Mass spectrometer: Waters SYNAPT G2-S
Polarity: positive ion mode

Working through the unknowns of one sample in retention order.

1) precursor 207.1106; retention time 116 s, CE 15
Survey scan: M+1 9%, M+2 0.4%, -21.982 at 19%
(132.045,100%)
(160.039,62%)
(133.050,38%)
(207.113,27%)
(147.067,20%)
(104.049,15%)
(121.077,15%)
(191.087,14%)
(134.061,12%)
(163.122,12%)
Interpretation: The ion is C9H16N2NaO2+. This ion alone may not settle the call. Some main peaks are unassigned, so the spectrum may be mixed.

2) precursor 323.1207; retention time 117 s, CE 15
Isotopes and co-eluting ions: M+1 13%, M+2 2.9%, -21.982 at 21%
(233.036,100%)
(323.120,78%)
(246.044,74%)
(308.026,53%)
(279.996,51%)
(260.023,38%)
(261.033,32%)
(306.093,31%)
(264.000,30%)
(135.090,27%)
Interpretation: Tentative composition C13H20N2NaO6+. This spectrum alone may not be enough to confirm it. Some main peaks are unassigned, so the spectrum may be mixed.

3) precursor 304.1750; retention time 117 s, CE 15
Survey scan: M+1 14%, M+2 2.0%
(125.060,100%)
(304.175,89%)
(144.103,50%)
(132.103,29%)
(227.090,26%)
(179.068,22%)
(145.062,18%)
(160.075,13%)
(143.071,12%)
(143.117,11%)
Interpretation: Tentatively the lipid CAR 7:1;O2 (C14H25NO6, [M+H]+). A better scan would help confirm this. Confidence 0.57.
Peaks: 125.060 = C7H9O2+ | 132.103 = C6H14NO2+ | 143.071 = C7H11O3+ | 144.103 = C7H14NO2+ | 160.075 = C10H10NO+ | 227.090 = C11H15O5+ (loss of C3H11NO) | 304.175 = precursor

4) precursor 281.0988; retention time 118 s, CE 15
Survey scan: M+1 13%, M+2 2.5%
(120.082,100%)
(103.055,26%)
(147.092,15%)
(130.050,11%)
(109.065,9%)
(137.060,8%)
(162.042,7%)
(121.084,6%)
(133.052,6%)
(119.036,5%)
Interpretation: Likely formula C10H12N6O4 ([M+H]+, ion C10H13N6O4+). A better scan would help confirm this. Confidence 0.73.
Possible structures for C10H12N6O4 [M+H]+ (probability): 3-hydroxy-2-(7H-purin-6-ylcarbamoylamino)butanoic acid, CC(O)C(NC(=O)Nc1ncnc2nc[nH]c12)C(=O)O, p=0.15 | other, p=0.85
Peaks: 119.036 = C5H3N4+ | 130.050 = C5H8NO3+ | 162.042 = C6H4N5O+

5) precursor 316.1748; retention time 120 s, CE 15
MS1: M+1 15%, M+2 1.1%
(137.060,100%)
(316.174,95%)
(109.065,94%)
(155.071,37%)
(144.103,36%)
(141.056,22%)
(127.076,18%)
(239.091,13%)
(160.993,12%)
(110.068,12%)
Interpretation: Tentative composition C15H26NO6+. Confidence 0.84.
Peaks: 109.065 = C7H9O+ | 127.076 = C7H11O2+ | 137.060 = C8H9O2+ | 141.056 = C7H9O3+ | 144.103 = C7H14NO2+ | 155.071 = C8H11O3+ | 239.091 = C12H15O5+ (loss of C3H11NO) | 316.174 = precursor

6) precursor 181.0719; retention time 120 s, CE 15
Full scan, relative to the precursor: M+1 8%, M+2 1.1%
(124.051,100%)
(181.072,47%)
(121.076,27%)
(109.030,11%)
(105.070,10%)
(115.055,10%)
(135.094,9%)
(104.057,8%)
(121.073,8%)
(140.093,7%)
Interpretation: Tentative composition C7H9N4O2+. Confidence 0.87.
Possible structures for C7H8N4O2 [M+H]+ (probability): Theophylline, Cn1c(=O)c2[nH]cnc2n(C)c1=O, p=0.25 | Cn1c2ncnc-2c(O)n(C)c1=O, p=0.10 | other, p=0.65
Peaks: 124.051 = C5H6N3O+ (loss of C2H3NO) | 181.072 = precursor

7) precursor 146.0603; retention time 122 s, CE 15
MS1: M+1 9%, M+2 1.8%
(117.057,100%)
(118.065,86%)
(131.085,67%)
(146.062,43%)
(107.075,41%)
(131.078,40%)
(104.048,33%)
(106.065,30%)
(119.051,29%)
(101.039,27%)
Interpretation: The ion is C9H8NO+.

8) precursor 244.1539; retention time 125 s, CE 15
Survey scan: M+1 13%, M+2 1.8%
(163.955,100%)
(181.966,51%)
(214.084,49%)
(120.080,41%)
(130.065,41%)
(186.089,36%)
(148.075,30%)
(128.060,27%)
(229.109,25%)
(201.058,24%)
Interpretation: Tentative composition C12H22NO4+. A better scan would help confirm this. Some main peaks are unassigned, so the spectrum may be mixed.

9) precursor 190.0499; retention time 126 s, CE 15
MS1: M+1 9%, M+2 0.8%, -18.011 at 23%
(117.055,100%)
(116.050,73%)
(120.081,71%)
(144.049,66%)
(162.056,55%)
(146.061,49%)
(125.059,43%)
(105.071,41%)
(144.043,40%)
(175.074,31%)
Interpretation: Tentative composition C10H8NO3+. Some main peaks are unassigned, so the spectrum may be mixed.

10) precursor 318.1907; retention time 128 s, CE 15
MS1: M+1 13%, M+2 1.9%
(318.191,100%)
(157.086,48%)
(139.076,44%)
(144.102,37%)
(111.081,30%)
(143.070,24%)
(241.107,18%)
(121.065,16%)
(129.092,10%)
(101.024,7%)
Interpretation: Likely the lipid CAR 8:1;O2 (C15H27NO6, [M+H]+). Confidence 0.76.
Peaks: 101.024 = C4H5O3+ | 111.081 = C7H11O+ | 121.065 = C8H9O+ | 129.092 = C7H13O2+ | 139.076 = C8H11O2+ | 143.070 = C7H11O3+ | 144.102 = C7H14NO2+ | 157.086 = C8H13O3+ | 241.107 = C12H17O5+ (loss of C3H11NO) | 318.191 = precursor

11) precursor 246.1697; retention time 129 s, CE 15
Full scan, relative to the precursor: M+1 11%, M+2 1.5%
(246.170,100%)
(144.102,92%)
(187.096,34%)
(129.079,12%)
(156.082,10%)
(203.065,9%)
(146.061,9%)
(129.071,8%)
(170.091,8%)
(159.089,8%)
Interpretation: Tentative composition C12H24NO4+. Confidence 0.60.
Peaks: 129.071 = C10H9+ | 144.102 = C7H14NO2+ | 187.096 = C9H15O4+ (loss of C3H9N) | 246.170 = precursor

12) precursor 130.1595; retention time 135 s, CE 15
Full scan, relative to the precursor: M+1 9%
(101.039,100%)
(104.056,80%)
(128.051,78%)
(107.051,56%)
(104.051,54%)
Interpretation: Tentative composition C8H20N+.

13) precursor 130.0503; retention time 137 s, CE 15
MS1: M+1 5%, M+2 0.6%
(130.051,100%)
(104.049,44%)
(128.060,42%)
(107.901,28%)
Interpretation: Tentative composition C5H8NO3+. May be an in-source fragment.

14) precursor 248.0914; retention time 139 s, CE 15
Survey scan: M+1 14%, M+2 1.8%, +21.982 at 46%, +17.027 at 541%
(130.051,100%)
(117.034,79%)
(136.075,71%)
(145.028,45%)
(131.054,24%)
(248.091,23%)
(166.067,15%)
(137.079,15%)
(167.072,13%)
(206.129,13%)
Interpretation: Tentative composition C13H14NO4+. A better scan would help confirm this. Confidence 0.82.
Possible structures for C13H15NO5 [M+H-H2O]+ (probability): N-Phenylacetylglutamic acid, O=C(O)CCC(NC(=O)Cc1ccccc1)C(=O)O, p=0.15 | other, p=0.85
Peaks: 117.034 = C8H5O+ | 130.051 = C5H8NO3+ | 136.075 = C8H10NO+ | 145.028 = C9H5O2+ | 248.091 = precursor

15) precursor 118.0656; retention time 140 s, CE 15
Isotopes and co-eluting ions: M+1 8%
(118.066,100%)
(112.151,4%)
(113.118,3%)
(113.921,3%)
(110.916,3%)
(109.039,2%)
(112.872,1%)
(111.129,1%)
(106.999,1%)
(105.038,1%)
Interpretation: Tentative composition C8H8N+. A better scan would help confirm this.

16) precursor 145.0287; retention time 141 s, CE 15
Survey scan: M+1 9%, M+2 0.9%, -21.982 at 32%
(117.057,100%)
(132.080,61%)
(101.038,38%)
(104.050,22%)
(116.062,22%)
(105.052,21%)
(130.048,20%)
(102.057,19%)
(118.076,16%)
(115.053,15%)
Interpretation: Tentative composition C9H5O2+. May be an in-source fragment. Some main peaks are unassigned, so the spectrum may be mixed.

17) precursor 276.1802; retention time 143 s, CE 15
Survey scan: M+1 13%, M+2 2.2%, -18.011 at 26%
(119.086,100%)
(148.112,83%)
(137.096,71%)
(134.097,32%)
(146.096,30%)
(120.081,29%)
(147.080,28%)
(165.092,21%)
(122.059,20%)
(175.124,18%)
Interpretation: Tentative composition C13H26NO5+. A better scan would help confirm this. Confidence 0.79.
Peaks: 119.086 = C9H11+ | 120.081 = C8H10N+ | 122.059 = C7H8NO+ | 134.097 = C9H12N+ | 137.096 = C9H13O+ | 146.096 = C10H12N+ | 147.080 = C10H11O+ | 148.112 = C10H14N+ | 165.092 = C10H13O2+

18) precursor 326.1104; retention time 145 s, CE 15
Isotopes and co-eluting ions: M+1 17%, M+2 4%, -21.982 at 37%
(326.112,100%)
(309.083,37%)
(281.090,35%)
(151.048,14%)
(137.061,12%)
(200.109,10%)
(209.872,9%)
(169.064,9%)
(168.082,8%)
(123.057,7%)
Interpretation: [M+Na]+ of C15H17N3O4, probably indol-3-ylacetylglutamine, NC(=O)CCC(NC(=O)Cc1c[nH]c2ccccc12)C(=O)O. A better scan would help confirm this. Confidence 0.70.
Possible structures for C15H17N3O4 [M+Na]+ (probability): indol-3-ylacetylglutamine, NC(=O)CCC(NC(=O)Cc1c[nH]c2ccccc12)C(=O)O, p=0.70 | NC(=O)CCC(NC(=O)Cc1cc2ccccc2[nH]1)C(=O)O, p=0.03 | other, p=0.27
Peaks: 137.061 = C8H9O2+ | 151.048 = C5H8N2NaO2+ | 168.082 = C12H10N+ | 169.064 = C12H9O+ | 281.090 = C14H14N2NaO3+ (loss of CH3NO) | 309.083 = C15H14N2NaO4+ (loss of NH3) | 326.112 = precursor

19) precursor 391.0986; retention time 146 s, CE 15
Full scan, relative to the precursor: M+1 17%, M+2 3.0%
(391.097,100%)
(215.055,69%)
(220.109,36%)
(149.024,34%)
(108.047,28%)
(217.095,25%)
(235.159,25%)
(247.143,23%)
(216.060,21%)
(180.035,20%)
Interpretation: Tentative composition C17H20NaO9+. A better scan would help confirm this. Some main peaks are unassigned, so the spectrum may be mixed.

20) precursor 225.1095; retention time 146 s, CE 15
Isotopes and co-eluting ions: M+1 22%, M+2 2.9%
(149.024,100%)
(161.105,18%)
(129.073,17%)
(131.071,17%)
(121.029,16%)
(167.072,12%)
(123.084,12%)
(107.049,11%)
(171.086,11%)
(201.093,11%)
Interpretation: Tentative composition C10H18NaO4+. This spectrum alone may not be enough to confirm it. Some main peaks are unassigned, so the spectrum may be mixed.

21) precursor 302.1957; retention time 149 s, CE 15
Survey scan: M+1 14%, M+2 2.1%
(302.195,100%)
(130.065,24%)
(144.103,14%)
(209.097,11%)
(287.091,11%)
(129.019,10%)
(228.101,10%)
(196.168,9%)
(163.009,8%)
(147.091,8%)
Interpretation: Small ions: 130.065 C9H8N+. Often a marker: 130.065 (indole methylene); isomers are possible.

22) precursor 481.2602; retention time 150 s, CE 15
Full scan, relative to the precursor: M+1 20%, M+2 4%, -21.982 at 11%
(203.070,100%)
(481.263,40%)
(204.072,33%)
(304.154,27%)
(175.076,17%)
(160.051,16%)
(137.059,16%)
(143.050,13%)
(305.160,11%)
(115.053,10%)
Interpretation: [M+Na]+ of C20H42O11; a weak lead is decaethylene glycol, OCCOCCOCCOCCOCCOCCOCCOCCOCCOCCO or something close to it. This ion alone may not settle the call. Confidence 0.66.
Peaks: 137.059 = C8H9O2+ | 143.050 = C10H7O+ | 175.076 = C11H11O2+ | 203.070 = C12H11O3+ | 481.263 = precursor

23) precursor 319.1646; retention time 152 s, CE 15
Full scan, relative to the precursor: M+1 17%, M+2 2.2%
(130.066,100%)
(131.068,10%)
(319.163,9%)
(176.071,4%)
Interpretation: [M+H]+ of C17H22N2O4; best candidate, uncertain: C[N+](C)(C)CC(CC(=O)[O-])OC(=O)Cc1c[nH]c2ccccc12. Class: Indoles and derivatives. Confidence 0.62.
Possible structures for C17H22N2O4 [M+H]+ (probability): C[N+](C)(C)CC(CC(=O)[O-])OC(=O)Cc1c[nH]c2ccccc12, p=0.62 | other, p=0.38
Peaks: 130.066 = C9H8N+ | 176.071 = C10H10NO2+ | 319.163 = precursor

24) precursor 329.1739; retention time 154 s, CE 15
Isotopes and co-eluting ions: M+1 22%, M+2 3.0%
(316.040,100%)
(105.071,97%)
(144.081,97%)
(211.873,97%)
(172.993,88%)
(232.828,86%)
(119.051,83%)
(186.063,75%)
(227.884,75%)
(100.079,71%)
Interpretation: Tentative composition C20H25O4+. Some main peaks are unassigned, so the spectrum may be mixed.

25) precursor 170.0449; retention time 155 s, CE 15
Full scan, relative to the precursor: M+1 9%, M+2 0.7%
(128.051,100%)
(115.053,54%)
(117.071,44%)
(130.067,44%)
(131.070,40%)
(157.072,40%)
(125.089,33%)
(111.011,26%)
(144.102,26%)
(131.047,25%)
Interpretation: Tentative composition C7H8NO4+. A better scan would help confirm this. Some main peaks are unassigned, so the spectrum may be mixed.

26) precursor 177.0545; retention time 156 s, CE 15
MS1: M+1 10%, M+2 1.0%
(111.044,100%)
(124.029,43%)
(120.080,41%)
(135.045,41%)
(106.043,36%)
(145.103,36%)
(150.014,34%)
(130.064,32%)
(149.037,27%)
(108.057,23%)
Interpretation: Neutral losses: C2H2O to 135.045.

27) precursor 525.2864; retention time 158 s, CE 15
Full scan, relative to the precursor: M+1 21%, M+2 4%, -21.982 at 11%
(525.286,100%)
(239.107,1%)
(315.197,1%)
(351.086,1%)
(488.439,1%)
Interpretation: The ion is C22H46NaO12+. This ion alone may not settle the call.

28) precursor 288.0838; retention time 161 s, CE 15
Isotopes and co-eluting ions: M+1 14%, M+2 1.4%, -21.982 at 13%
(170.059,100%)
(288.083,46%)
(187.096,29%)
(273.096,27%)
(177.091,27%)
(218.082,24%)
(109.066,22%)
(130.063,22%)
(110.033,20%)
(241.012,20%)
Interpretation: Not annotated.

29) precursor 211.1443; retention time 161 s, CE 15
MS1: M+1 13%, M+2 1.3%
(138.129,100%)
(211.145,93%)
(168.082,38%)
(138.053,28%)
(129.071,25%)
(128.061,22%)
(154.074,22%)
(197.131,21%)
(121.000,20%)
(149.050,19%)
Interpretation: Tentative composition C11H19N2O2+. Some main peaks are unassigned, so the spectrum may be mixed.

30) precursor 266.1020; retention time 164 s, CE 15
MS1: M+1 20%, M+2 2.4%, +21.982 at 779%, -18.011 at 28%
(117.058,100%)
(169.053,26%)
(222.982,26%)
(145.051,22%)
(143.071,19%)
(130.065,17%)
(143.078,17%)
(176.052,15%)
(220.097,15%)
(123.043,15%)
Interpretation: Ranked ion formulas (unconfirmed): C13H16NO5+ (score 0.91, explains 51%). Top candidate: [M+H]+ of C13H15NO5. Under C13H16NO5+: fragment formulas: 220.097 C12H14NO3+, 143.071 C7H11O3+, 130.065 C9H8N+, 123.043 C7H7O2+. Neutral losses: CH2O2 to 220.097.

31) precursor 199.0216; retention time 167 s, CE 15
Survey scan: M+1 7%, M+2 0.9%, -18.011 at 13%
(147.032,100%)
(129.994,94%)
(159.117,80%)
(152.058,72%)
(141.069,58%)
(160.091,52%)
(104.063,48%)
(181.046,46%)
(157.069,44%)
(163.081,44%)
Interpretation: Tentative composition C6H8NaO6+. May be an in-source fragment. Some main peaks are unassigned, so the spectrum may be mixed.

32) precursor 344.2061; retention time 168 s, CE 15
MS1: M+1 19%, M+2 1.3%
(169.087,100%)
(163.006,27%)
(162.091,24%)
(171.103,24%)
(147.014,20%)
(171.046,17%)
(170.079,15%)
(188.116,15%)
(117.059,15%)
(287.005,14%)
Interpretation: Tentatively the lipid CAR 10:2;O2 (C17H29NO6, [M+H]+). A better scan would help confirm this. Confidence 0.57.
Peaks: 162.091 = C10H12NO+ | 169.087 = C9H13O3+ | 171.103 = C9H15O3+

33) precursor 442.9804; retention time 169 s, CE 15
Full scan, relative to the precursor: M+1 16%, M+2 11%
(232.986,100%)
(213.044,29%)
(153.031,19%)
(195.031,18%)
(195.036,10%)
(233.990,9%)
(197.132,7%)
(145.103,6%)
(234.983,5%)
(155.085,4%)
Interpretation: Likely inorganic or metal-containing ion. A better scan would help confirm this. Confidence 0.78.

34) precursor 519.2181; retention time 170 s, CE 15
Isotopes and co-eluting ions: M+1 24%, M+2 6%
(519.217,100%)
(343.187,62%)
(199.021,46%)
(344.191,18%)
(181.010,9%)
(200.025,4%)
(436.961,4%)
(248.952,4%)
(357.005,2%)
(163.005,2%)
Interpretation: Likely formula C25H36O10 ([M+Na]+, ion C25H36NaO10+). Confidence 0.89.
Peaks: 181.010 = C6H6NaO5+ | 199.021 = C6H8NaO6+ | 343.187 = C19H28NaO4+ | 519.217 = precursor
